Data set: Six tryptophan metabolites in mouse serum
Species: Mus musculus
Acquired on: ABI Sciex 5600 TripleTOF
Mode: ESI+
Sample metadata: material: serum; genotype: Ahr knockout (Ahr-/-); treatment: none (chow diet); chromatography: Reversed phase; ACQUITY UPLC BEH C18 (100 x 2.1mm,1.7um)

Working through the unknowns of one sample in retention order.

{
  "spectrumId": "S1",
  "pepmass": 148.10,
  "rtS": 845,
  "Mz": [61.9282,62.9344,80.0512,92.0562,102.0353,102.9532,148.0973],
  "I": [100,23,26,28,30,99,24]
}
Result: Reads as inorganic or metal-containing ion. This scan alone may not settle the call. Estimated probability 0.78.

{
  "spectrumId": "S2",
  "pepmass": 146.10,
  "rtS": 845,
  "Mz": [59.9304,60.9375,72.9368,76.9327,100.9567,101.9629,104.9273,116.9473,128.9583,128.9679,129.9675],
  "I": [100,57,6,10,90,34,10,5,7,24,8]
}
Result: Reads as inorganic or metal-containing ion. Estimated probability 0.80.

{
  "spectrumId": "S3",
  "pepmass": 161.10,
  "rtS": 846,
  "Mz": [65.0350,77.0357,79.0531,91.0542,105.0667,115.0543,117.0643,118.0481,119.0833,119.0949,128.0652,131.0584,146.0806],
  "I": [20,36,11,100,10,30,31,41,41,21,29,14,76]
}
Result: Unassigned.
